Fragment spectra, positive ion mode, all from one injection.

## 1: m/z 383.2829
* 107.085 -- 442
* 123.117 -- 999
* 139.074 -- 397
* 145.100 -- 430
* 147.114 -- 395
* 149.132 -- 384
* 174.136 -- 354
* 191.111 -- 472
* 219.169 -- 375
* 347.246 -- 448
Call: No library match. No formula scored well. Fragments with one fitting formula: 149.132 C11H17+, 123.117 C9H15+, 107.085 C8H11+. RT = 3.8 min

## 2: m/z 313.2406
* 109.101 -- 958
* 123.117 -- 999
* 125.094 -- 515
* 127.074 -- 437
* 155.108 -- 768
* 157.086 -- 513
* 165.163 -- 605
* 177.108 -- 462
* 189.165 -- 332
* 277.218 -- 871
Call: Ion formula probably C18H33O4+. The call may need more than this one scan. RT = 3.5 min

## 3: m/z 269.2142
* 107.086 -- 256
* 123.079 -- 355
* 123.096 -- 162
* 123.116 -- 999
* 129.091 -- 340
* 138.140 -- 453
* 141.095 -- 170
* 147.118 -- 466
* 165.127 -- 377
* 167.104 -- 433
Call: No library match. No formula scored well. RT = 3.6 min

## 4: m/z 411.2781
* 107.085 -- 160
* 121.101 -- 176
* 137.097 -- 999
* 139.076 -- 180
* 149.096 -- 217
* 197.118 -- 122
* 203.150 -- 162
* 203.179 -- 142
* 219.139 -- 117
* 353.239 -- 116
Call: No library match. No formula scored well. Fragments with one fitting formula: 137.097 C9H13O+, 121.101 C9H13+, 107.085 C8H11+. RT = 3.6 min

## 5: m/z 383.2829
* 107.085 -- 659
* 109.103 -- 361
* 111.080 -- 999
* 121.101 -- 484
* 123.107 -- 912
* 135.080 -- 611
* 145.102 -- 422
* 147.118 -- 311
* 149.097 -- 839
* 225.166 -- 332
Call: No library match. No formula scored well. Fragments with one fitting formula: 145.102 C11H13+, 121.101 C9H13+, 107.085 C8H11+. RT = 3.9 min

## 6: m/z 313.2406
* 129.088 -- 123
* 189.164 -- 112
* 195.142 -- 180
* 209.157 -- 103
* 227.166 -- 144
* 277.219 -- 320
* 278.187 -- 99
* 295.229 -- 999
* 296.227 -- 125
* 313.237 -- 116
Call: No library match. No formula scored well. Neutral losses: H2O to 295.229, 2 H2O to 277.219. RT = 3.5 min

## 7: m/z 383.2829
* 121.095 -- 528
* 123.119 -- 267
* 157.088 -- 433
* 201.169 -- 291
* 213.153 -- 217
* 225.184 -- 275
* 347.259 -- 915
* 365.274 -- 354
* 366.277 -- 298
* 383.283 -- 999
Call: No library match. No formula scored well. Neutral losses: 2 H2O to 347.259. RT = 3.9 min

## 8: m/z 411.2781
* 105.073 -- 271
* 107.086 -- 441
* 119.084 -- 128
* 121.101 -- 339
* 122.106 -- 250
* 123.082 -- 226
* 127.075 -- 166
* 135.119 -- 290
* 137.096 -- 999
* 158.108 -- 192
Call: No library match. No formula scored well. Fragments with one fitting formula: 121.101 C9H13+, 107.086 C8H11+. RT = 3.7 min

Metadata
Organism or sample type: Salinispora mooreana
Instrument: 6520 Quadrupole Time-of-Flight LC/MS
Extract: ethyl acetate
Setting: isolation site: Palau
Medium: A1 medium
Time: day 12
Strain: CNS_237
Dataset: Salinispora chemotyping project
